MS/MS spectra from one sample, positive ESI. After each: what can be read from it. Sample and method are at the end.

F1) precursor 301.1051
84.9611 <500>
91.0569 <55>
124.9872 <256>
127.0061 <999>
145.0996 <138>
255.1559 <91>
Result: Ion formula C15H18NaO5+; adduct and structure open. This ion alone may not settle the call. It comes off at 2.5 min.

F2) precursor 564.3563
89.0597 <347> (C4H9O2+)
133.0867 <539> (C6H13O3+)
221.1388 <59> (C10H21O5+)
547.3105 <46>
547.3335 <999> (C24H51O13+)
547.3605 <186>
564.3594 <755> (precursor)
Result: Tentatively dodecaethylene glycol, OCCOCCOCCOCCOCCOCCOCCOCCOCCOCCOCCOCCO (C24H50O13, [M+NH4]+). (p = 0.62). It comes off at 2.5 min.
Structure candidates for C24H50O13 [M+NH4]+, most likely first: dodecaethylene glycol, OCCOCCOCCOCCOCCOCCOCCOCCOCCOCCOCCOCCO (62%) | something else (38%)

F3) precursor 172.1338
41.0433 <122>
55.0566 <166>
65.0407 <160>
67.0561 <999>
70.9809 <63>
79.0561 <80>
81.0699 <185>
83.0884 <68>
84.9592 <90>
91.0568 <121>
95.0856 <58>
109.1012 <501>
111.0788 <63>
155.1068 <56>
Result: Ion formula C9H18NO2+; adduct and structure open. A better scan would help confirm this. Much of the strong signal is not assigned to this ion. It comes off at 2.7 min.

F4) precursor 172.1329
41.0411 <157>
55.0590 <223>
65.0432 <108>
67.0551 <999> (C5H7+)
70.9813 <94>
77.0397 <79> (C6H5+)
79.0546 <147> (C6H7+)
81.0684 <410>
84.9607 <123>
91.0564 <159>
95.0843 <163> (C7H11+)
105.0699 <69> (C8H9+)
107.0875 <69>
109.1029 <568> (C8H13+)
Result: Ion formula C9H18NO2+; adduct and structure open. A better scan would help confirm this. (p = 0.98). It comes off at 2.7 min.

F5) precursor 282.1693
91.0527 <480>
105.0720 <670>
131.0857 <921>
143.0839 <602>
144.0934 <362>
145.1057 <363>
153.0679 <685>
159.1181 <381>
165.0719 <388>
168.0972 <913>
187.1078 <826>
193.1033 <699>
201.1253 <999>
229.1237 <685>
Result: Best ion formula, uncertain: C15H24NO4+. Much of the strong signal is not assigned to this ion. It comes off at 2.7 min.

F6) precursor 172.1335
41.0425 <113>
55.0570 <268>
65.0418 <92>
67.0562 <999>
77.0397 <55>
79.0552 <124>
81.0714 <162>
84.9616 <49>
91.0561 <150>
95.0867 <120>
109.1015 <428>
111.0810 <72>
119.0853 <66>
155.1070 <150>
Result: Ion formula C9H18NO2+; adduct and structure open. Much of the strong signal is not assigned to this ion. It comes off at 2.8 min.

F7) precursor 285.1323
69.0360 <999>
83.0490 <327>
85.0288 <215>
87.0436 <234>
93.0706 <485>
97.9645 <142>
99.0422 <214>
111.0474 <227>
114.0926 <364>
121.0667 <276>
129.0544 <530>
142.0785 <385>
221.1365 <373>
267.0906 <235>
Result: Low-mass fragments fit 93.0706 C7H9+, 87.0436 C4H7O2+, 85.0288 C4H5O2+. No formula scored well. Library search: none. It comes off at 2.8 min.

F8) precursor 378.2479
58.0660 <19> (C3H8N+)
73.0302 <123>
80.0488 <13> (C5H6N+)
86.0955 <9> (C5H12N+)
99.0468 <14>
118.0868 <18> (C5H12NO2+)
120.0823 <32> (C8H10N+)
149.0297 <10>
190.1116 <35>
218.1735 <12> (C11H24NO3+)
265.1506 <41>
306.2270 <157> (C15H32NO5+)
361.1722 <16>
378.2485 <999> (precursor)
Result: Best ion formula, uncertain: C18H36NO7+. (p = 0.84). It comes off at 3.0 min.

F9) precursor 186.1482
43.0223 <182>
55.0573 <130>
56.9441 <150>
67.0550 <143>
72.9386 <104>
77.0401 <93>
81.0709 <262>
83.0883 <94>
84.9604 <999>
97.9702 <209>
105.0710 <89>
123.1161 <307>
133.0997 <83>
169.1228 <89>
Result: Ion formula C10H20NO2+; adduct and structure open. Much of the strong signal is not assigned to this ion. It comes off at 3.1 min.

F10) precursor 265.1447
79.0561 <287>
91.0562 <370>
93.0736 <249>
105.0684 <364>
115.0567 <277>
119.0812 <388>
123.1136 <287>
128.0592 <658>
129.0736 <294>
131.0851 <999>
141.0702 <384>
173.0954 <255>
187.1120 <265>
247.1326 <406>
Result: Ion formula C15H21O4+; adduct and structure open. Much of the strong signal is not assigned to this ion. It comes off at 3.2 min.

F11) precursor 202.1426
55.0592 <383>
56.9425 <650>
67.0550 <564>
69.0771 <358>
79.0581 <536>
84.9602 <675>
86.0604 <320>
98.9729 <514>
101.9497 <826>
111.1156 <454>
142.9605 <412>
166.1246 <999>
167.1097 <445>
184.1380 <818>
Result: Best ion formula, uncertain: C10H20NO3+. A better scan would help confirm this. Much of the strong signal is not assigned to this ion. It comes off at 3.2 min.

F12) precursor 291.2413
43.0217 <50>
84.9588 <74>
105.0698 <48> (C8H9+)
106.0642 <48> (C7H8N+)
119.0730 <56>
120.0782 <112>
121.0918 <51>
149.1222 <98>
162.1273 <103> (C11H16N+)
163.1395 <65>
176.1438 <68> (C12H18N+)
185.0899 <81>
274.2165 <776> (C18H28NO+)
291.2423 <999> (precursor)
Result: Best ion formula, uncertain: C18H31N2O+. A better scan would help confirm this. (p = 0.82). It comes off at 3.3 min.

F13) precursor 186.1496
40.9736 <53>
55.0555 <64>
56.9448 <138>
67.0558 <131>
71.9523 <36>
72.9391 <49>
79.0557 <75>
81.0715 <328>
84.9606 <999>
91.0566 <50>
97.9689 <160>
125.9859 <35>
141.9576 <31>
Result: Ion formula C10H20NO2+; adduct and structure open. Much of the strong signal is not assigned to this ion. It comes off at 3.3 min.

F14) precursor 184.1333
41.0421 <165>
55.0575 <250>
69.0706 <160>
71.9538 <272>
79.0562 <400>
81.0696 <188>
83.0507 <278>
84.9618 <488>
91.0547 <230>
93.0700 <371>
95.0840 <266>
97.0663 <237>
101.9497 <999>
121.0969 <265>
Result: Ion formula C10H18NO2+; adduct and structure open. Much of the strong signal is not assigned to this ion. It comes off at 3.3 min.

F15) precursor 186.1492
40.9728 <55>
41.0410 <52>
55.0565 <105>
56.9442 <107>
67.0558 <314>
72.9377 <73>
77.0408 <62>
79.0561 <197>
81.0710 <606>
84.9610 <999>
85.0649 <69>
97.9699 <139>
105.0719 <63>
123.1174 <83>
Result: Ion formula C10H20NO2+; adduct and structure open. A better scan would help confirm this. Much of the strong signal is not assigned to this ion. It comes off at 3.4 min.

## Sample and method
Source given for the study: unidentified soil organisms
MS platform: TripleTOF 5600
Run details: material: soil; method: positive mode, TripleTOF 5600
Data set: Nitrogen deposition soil samples
Tags: untargeted soil metabolomics
